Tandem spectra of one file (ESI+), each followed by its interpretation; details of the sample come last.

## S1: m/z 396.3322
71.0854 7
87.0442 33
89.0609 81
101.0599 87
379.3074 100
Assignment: Precursor loses NH3 to 379.3074. Small ions: 89.0609 C4H9O2+, 87.0442 C4H7O2+, 71.0854 C5H11+. Commonly read as 89.0609 (polyethylene glycol unit), though other structures fit. Retention 11.8 min.

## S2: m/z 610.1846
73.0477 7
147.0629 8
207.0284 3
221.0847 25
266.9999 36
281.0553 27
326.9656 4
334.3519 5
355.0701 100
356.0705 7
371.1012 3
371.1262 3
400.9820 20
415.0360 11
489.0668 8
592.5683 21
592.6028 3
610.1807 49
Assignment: Reads as siloxane background ion. Estimated probability 0.95. Retention 11.8 min.

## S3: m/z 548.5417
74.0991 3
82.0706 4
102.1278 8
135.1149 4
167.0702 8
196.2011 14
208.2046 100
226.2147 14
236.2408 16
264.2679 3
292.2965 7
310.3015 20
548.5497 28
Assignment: Tentative composition C36H70NO2+. This ion alone may not settle the call. Estimated probability 0.80. Retention 11.9 min.
Annotated peaks: m/z 208.2046 C14H26N+; m/z 102.1278 C6H16N+

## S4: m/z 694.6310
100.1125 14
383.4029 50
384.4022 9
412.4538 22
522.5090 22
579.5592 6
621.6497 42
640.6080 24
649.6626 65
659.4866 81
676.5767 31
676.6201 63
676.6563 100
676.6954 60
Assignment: Precursor loses H2O to 676.6201. Small ions: 100.1125 C6H14N+. Retention 11.9 min.

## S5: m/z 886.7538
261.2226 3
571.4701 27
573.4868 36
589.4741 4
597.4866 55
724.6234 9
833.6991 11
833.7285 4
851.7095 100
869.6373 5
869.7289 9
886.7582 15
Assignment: Likely formula C55H96O7 ([M+NH4]+, ion C55H100NO7+). Likely class: Glycerolipids. Estimated probability 0.89. Retention 12.2 min.
Annotated peaks: m/z 886.7582 precursor; m/z 869.7289 C55H97O7+ (NH3 lost); m/z 851.7095 C55H95O6+ (H2O + NH3 lost); m/z 833.6991 C55H93O5+ (2 H2O + NH3 lost); m/z 724.6234 C47H82NO4+ (C8H18O3 lost); m/z 597.4866 C39H65O4+; m/z 573.4868 C37H65O4+; m/z 571.4701 C37H63O4+

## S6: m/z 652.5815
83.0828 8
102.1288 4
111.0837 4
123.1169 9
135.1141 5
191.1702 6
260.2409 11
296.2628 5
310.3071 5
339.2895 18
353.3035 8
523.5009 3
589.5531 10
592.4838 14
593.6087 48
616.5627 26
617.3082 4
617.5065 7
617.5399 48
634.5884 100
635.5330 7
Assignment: Precursor loses 2 H2O to 616.5627. Small ions: 123.1169 C9H15+. Retention 12.2 min.

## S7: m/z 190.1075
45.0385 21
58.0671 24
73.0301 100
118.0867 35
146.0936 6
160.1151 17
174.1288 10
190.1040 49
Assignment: Small ions: 118.0867 C5H12NO2+. Retention 12.4 min.

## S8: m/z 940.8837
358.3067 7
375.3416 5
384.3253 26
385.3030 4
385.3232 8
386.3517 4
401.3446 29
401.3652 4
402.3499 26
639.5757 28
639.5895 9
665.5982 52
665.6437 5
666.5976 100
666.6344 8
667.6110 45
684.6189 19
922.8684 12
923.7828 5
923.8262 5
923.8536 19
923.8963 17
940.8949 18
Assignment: Precursor loses NH3 to 923.8536, H2O to 922.8684. Retention 12.4 min.

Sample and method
Source given for the study: unidentified soil organisms
MS platform: TripleTOF 5600
Method: positive mode, TripleTOF 5600
Material: soil
Data set: Nitrogen deposition soil samples
